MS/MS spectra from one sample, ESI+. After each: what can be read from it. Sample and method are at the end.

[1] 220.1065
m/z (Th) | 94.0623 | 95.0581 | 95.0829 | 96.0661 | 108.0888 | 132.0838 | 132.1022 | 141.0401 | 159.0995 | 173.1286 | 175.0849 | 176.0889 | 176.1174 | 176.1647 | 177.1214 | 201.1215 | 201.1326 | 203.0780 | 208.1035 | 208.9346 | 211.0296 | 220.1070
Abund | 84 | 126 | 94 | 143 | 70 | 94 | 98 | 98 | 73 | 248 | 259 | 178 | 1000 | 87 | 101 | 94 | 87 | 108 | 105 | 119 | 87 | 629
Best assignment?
Neutral losses: CO2 to 176.1174, CH3NO to 175.0849. Tentative formulas, best first: C11H14N3O2+, score 0.48. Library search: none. RT = 0.8 min

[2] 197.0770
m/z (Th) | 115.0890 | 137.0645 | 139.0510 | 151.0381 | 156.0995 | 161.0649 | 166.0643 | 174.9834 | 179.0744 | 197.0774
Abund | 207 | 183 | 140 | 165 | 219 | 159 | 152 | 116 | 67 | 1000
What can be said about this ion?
Tentative composition C8H14NaO4+. A better scan would help confirm this. RT = 0.8 min

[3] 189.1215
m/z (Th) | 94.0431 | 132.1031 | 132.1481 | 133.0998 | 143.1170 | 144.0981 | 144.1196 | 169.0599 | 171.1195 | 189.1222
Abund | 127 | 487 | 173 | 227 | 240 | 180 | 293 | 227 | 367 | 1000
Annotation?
Composition C8H17N2O3+; not identified further. A better scan would help confirm this. RT = 0.8 min

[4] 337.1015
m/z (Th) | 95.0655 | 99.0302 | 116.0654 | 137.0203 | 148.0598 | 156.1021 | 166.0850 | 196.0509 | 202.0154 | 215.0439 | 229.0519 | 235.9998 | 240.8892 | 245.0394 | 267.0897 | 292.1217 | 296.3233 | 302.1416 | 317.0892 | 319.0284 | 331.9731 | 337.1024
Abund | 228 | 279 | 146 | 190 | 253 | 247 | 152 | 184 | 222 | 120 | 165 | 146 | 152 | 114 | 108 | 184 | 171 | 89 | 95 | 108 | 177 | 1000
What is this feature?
Tentative composition C18H18NaO5+. This ion alone may not settle the call. RT = 0.9 min

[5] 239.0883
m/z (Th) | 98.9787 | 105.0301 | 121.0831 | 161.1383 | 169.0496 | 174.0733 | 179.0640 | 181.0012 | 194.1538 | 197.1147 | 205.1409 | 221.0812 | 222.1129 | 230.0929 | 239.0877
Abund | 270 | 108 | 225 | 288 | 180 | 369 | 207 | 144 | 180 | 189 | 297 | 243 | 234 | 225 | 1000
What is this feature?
Tentative composition C10H16NaO5+. This ion alone may not settle the call. Much of the strong signal is not assigned to this ion. RT = 0.9 min

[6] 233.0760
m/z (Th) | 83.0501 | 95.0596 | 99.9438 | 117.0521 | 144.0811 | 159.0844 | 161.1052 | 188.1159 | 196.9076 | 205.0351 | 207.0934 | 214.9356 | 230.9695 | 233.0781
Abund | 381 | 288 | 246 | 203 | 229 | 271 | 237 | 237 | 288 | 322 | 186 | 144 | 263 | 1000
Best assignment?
Tentative composition C11H14NaO4+. This ion alone may not settle the call. Much of the strong signal is not assigned to this ion. RT = 0.9 min

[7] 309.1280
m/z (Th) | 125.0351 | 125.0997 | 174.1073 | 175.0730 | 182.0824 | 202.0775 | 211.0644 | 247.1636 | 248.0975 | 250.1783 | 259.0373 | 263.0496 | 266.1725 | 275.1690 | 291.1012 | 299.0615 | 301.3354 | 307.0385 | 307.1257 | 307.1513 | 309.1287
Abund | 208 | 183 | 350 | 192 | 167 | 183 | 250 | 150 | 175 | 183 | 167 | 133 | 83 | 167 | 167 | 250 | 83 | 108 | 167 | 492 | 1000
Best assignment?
Tentative composition C14H22NaO6+. This ion alone may not settle the call. Much of the strong signal is not assigned to this ion. RT = 1.0 min

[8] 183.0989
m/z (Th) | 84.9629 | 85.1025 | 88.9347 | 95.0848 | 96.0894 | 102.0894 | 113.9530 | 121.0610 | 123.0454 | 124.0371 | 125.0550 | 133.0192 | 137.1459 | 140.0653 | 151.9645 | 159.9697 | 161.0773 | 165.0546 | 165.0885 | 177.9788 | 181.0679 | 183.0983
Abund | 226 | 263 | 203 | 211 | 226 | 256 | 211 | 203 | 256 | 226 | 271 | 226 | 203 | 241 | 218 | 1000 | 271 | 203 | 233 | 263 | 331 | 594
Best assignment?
Neutral losses: H2O to 165.0885. Small ions: 85.1025 C6H13+. Formula: undetermined. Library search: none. RT = 1.0 min

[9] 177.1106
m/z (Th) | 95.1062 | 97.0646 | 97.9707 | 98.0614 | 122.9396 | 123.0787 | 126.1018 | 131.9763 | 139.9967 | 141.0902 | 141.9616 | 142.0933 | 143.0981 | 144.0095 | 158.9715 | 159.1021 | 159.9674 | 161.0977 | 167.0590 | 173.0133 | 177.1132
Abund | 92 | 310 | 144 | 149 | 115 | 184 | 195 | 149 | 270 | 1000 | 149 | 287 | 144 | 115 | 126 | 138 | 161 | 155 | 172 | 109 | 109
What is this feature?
Composition C8H17O4+; not identified further. A better scan would help confirm this. Much of the strong signal is not assigned to this ion. RT = 1.0 min

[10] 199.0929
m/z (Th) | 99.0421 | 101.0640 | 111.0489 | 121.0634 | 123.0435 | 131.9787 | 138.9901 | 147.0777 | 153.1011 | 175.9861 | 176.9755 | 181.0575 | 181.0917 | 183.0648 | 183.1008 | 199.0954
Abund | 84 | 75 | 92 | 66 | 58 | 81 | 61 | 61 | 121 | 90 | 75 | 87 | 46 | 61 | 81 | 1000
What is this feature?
Composition C8H16NaO4+; not identified further. This ion alone may not settle the call. RT = 1.1 min

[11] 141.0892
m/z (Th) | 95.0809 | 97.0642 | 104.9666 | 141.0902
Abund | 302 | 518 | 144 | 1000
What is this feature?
Tentative composition C6H14NaO2+. RT = 1.1 min

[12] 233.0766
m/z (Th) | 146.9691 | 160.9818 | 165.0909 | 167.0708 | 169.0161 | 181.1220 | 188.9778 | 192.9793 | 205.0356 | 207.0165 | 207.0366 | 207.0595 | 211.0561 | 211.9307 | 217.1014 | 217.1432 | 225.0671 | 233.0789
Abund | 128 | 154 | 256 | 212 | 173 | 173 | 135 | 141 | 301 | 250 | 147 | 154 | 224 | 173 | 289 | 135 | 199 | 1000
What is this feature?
Tentative composition C11H14NaO4+. A better scan would help confirm this. Much of the strong signal is not assigned to this ion. RT = 1.3 min

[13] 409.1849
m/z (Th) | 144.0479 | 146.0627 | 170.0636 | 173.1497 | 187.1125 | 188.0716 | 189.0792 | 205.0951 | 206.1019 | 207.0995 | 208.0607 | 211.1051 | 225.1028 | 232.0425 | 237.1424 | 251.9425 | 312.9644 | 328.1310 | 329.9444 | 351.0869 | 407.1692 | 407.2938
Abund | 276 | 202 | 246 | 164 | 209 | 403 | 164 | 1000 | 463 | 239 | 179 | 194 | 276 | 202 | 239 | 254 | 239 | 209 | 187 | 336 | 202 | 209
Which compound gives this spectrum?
Tentative composition C22H25N4O4+. A better scan would help confirm this. RT = 1.3 min

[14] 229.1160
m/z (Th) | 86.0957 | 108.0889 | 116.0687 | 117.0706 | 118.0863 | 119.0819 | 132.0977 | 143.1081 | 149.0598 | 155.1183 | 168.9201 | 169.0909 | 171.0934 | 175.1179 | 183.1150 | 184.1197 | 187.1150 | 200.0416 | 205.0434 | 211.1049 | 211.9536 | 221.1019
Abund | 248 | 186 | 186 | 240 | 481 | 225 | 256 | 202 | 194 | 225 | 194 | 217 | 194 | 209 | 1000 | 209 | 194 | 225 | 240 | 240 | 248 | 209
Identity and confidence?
Composition C10H17N2O4+; not identified further. A better scan would help confirm this. RT = 1.3 min

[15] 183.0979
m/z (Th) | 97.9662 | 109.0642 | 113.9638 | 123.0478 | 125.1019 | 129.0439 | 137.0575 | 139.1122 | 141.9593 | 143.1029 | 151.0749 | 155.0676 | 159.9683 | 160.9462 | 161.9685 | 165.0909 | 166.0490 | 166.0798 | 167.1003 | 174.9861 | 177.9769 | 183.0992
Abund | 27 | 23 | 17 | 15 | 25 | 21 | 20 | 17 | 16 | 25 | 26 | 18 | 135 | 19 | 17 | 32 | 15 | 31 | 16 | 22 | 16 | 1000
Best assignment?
Reads as inorganic or metal-containing ion. A better scan would help confirm this. Confidence 0.75. RT = 1.3 min

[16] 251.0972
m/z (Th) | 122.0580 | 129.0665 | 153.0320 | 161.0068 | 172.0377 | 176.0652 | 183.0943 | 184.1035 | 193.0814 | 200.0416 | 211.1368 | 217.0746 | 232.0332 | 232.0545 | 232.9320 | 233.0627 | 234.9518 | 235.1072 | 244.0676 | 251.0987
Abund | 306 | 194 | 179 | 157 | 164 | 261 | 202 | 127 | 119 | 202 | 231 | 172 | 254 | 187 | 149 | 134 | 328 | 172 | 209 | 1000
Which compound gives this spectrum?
Tentative composition C10H16N2NaO4+. This ion alone may not settle the call. RT = 1.3 min

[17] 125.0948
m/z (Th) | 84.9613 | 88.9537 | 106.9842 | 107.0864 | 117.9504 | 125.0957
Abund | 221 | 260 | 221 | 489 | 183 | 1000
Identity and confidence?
Composition C8H13O+; not identified further. A better scan would help confirm this. RT = 1.4 min

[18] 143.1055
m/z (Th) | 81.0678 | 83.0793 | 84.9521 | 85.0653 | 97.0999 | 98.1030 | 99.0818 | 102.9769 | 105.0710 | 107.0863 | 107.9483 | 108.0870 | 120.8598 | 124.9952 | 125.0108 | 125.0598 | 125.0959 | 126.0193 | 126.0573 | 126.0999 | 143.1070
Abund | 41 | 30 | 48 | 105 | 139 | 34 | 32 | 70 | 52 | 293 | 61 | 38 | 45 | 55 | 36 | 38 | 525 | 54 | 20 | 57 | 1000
ann | - | - | - | C5H9O+ (C3H6O lost) | C7H13+ (CH2O2 lost) | - | C6H11O+ (C2H4O lost) | - | - | C8H11+ (2 H2O lost) | - | - | - | - | - | - | C8H13O+ (H2O lost) | - | - | - | C8H15O2+ precursor
Best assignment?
Ion C8H15O2+, likely [M+H]+ of C8H14O2; structure open. A better scan would help confirm this. Confidence 0.91. RT = 1.4 min.
Structure candidates for C8H14O2 [M+H]+, most likely first: CCCC1CCCC(=O)O1: 7% | gamma-Octanolactone, CCCCC1CCC(=O)O1: 3% | 4-hydroxy-6-methylhept-3-en-2-one, CC(=O)C=C(O)CC(C)C: 3% | not listed: 87%

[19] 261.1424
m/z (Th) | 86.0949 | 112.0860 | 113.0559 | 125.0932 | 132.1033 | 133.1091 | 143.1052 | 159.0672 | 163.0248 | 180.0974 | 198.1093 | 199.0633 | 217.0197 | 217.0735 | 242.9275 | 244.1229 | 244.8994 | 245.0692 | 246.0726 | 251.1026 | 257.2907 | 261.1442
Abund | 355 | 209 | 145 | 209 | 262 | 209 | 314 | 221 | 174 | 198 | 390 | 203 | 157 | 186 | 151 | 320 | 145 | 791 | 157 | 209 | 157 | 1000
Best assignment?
Composition C11H21N2O5+; not identified further. A better scan would help confirm this. Much of the strong signal is not assigned to this ion. RT = 1.4 min

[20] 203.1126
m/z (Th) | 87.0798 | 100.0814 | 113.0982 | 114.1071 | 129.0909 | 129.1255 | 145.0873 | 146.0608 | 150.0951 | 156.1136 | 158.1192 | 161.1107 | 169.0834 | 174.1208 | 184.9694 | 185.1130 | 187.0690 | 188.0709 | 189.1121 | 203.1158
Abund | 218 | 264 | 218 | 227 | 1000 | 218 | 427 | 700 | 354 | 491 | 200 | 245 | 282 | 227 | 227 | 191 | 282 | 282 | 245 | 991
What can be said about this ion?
Composition C7H15N4O3+; not identified further. A better scan would help confirm this. RT = 1.4 min

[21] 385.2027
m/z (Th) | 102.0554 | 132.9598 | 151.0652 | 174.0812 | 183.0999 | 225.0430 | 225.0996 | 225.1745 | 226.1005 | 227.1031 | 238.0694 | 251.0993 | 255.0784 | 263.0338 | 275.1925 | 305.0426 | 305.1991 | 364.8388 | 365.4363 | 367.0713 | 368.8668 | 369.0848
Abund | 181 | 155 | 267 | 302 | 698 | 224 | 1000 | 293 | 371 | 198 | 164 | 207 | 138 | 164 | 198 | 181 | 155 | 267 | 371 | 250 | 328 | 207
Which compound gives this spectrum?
Small ions: 102.0554 C4H8NO2+. Formula: undetermined. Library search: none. RT = 1.5 min

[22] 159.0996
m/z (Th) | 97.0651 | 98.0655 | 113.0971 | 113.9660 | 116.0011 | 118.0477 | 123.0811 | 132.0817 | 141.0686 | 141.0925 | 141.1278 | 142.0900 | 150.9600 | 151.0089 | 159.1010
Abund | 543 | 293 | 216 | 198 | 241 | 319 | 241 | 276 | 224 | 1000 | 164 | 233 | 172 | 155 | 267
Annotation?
Composition C8H15O3+; not identified further. A better scan would help confirm this. Much of the strong signal is not assigned to this ion. RT = 1.6 min

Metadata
Source: Homo sapiens
MS platform: maXis
Material: skin swab, lower back
Time: Week 4
Method: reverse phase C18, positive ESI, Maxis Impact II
Clinical group: healthy
Study: Lululemon clothes study
Keywords: clothes, beauty
